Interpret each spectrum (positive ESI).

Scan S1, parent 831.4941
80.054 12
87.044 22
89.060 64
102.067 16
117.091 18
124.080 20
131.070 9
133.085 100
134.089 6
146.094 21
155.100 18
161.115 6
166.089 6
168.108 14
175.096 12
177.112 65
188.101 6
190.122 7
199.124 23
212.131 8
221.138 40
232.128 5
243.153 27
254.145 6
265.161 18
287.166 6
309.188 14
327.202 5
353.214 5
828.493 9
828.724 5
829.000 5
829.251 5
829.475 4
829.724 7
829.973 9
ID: Fragments with one fitting formula: 89.060 C4H9O2+, 87.044 C4H7O2+. Commonly read as 89.060 (polyethylene glycol unit), though other structures fit. tR 4.3 min.

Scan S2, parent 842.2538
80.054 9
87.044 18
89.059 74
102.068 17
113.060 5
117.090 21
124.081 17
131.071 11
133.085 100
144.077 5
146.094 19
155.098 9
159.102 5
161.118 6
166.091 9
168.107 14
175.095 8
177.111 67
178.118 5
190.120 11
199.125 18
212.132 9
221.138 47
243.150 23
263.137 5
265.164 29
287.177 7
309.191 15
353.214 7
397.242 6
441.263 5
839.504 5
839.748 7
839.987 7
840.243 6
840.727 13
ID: Fragments with one fitting formula: 89.059 C4H9O2+, 87.044 C4H7O2+. Commonly read as 89.059 (polyethylene glycol unit), though other structures fit. tR 4.3 min.

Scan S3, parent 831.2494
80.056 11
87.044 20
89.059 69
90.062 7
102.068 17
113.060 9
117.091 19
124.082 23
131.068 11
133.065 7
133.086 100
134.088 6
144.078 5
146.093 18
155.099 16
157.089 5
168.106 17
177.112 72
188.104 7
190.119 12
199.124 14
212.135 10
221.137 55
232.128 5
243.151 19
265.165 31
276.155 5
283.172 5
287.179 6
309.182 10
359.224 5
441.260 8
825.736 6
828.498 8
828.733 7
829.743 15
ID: Fragments with one fitting formula: 89.059 C4H9O2+, 87.044 C4H7O2+. Commonly read as 89.059 (polyethylene glycol unit), though other structures fit. tR 4.3 min.

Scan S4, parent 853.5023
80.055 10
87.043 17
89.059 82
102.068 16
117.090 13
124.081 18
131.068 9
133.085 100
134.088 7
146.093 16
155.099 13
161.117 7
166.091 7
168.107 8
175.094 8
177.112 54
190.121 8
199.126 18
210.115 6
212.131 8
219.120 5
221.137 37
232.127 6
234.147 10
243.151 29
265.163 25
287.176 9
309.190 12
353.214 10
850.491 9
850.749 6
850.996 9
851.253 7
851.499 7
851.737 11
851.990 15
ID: Fragments with one fitting formula: 89.059 C4H9O2+, 87.043 C4H7O2+. Commonly read as 89.059 (polyethylene glycol unit), though other structures fit. tR 4.3 min.

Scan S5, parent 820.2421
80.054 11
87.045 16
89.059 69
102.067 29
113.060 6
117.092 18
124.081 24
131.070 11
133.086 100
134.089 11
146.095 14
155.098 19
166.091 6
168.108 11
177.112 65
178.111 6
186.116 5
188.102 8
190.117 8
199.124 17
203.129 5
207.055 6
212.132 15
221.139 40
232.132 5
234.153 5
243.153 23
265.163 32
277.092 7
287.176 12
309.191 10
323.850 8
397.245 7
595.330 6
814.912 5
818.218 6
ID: Fragments with one fitting formula: 117.092 C6H13O2+, 113.060 C6H9O2+, 89.059 C4H9O2+, 87.045 C4H7O2+. Commonly read as 89.059 (polyethylene glycol unit), though other structures fit. tR 4.3 min.

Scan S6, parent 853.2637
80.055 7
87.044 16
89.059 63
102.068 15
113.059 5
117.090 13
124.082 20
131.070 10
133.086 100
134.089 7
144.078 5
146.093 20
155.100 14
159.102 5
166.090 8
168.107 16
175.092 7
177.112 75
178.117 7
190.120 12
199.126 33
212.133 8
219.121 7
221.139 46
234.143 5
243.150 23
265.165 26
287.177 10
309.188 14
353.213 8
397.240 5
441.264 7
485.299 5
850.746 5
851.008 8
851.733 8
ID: Fragments with one fitting formula: 89.059 C4H9O2+, 87.044 C4H7O2+. Commonly read as 89.059 (polyethylene glycol unit), though other structures fit. tR 4.3 min.

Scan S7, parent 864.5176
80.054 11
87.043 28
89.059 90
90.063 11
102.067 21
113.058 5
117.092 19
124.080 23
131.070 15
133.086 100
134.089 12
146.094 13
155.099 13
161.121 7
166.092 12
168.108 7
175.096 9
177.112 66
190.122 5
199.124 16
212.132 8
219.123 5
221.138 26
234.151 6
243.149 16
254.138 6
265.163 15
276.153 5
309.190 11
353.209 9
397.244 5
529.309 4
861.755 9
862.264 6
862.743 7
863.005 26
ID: Fragments with one fitting formula: 117.092 C6H13O2+, 89.059 C4H9O2+, 87.043 C4H7O2+. Commonly read as 89.059 (polyethylene glycol unit), though other structures fit. tR 4.3 min.

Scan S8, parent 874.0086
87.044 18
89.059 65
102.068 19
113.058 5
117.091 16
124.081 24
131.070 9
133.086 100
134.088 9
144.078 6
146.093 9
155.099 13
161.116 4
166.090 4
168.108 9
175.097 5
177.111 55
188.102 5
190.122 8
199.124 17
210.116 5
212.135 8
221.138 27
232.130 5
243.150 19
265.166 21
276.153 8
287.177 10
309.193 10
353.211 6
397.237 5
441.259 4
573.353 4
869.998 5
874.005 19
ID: Fragments with one fitting formula: 89.059 C4H9O2+, 87.044 C4H7O2+. Commonly read as 89.059 (polyethylene glycol unit), though other structures fit. tR 4.3 min.

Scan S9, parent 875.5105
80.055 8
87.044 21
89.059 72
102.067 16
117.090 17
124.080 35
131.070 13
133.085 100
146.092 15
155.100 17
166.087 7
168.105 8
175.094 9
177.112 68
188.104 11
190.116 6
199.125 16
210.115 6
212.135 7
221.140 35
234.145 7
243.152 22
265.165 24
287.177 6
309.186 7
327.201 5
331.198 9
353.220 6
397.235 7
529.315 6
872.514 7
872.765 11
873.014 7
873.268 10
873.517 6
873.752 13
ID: Fragments with one fitting formula: 89.059 C4H9O2+, 87.044 C4H7O2+. Commonly read as 89.059 (polyethylene glycol unit), though other structures fit. tR 4.3 min.

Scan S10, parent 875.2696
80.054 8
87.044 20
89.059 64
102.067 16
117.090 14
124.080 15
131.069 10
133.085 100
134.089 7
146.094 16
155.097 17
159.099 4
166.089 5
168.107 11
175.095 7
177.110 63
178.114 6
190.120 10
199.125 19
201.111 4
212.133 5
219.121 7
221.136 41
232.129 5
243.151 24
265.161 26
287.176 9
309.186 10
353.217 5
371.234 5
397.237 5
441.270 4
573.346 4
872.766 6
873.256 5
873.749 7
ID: Fragments with one fitting formula: 89.059 C4H9O2+, 87.044 C4H7O2+. Commonly read as 89.059 (polyethylene glycol unit), though other structures fit. tR 4.3 min.

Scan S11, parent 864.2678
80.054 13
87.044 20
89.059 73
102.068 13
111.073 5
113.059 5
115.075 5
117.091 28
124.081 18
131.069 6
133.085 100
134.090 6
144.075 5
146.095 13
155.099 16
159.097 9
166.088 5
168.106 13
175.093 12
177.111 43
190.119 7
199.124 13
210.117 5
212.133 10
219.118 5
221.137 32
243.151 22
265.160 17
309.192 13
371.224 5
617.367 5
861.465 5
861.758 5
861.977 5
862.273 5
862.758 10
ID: Fragments with one fitting formula: 89.059 C4H9O2+, 87.044 C4H7O2+. Commonly read as 89.059 (polyethylene glycol unit), though other structures fit. tR 4.3 min.

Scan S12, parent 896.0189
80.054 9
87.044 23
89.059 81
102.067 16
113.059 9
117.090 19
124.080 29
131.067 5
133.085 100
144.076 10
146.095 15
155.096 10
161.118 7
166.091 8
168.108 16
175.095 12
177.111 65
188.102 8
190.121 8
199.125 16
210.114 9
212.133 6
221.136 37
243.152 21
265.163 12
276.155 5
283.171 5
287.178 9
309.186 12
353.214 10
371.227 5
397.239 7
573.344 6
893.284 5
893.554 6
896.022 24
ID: Fragments with one fitting formula: 89.059 C4H9O2+, 87.044 C4H7O2+. Commonly read as 89.059 (polyethylene glycol unit), though other structures fit. tR 4.3 min.

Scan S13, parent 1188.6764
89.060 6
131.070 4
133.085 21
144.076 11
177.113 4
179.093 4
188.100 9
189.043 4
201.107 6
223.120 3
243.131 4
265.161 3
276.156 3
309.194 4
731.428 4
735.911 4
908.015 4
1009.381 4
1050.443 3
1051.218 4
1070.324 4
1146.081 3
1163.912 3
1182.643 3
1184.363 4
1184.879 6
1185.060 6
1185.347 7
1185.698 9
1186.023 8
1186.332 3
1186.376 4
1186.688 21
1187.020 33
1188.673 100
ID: Fragments with one fitting formula: 144.076 C5H10N3O2+, 89.060 C4H9O2+. Commonly read as 89.060 (polyethylene glycol unit), though other structures fit. tR 4.3 min.

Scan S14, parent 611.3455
80.054 17
87.043 17
89.058 82
90.062 4
102.066 29 C3H8N3O+
111.072 3
113.058 3
117.090 7
124.079 37
131.069 7
133.084 100
134.086 5
144.075 11 C5H10N3O2+
146.092 33 C5H12N3O2+
155.097 25
164.101 3
166.088 12
168.105 19
175.094 8
177.110 68
178.112 4
188.100 10
190.117 9 C7H16N3O3+
199.122 19 C13H15N2+
210.114 8 C11H16NO3+
212.130 4
221.135 29
222.138 3
232.126 6
243.147 9 C15H19N2O+
254.139 4
265.159 9 C19H21O+
276.152 4
283.172 3
309.185 3
353.210 3
ID: Best ion formula, uncertain: C33H47N4O7+. This scan alone may not settle the call. tR 4.3 min.

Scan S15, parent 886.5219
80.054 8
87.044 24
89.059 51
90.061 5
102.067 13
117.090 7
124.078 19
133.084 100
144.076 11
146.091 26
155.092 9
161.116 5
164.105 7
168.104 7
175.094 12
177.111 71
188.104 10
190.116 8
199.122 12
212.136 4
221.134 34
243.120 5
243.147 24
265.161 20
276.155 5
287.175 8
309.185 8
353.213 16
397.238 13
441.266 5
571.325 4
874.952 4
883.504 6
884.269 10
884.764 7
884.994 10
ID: Fragments with one fitting formula: 146.091 C5H12N3O2+, 89.059 C4H9O2+, 87.044 C4H7O2+. Commonly read as 89.059 (polyethylene glycol unit), though other structures fit. tR 4.3 min.

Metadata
Organism or sample type: Homo sapiens
Mass spectrometer: impact
Study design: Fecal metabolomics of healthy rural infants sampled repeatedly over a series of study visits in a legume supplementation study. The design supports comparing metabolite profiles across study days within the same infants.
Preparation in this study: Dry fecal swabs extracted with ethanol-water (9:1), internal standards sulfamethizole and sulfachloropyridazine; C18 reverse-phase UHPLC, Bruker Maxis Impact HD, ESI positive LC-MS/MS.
Run details: time: day 0; clinical group: healthy; material: feces; extract: ethanol-water (9:1); method: C18 reverse phase, ESI positive, Maxis Impact HD
Dataset: Malawi Legume Study
Tags: Stool, metabolomics
MassIVE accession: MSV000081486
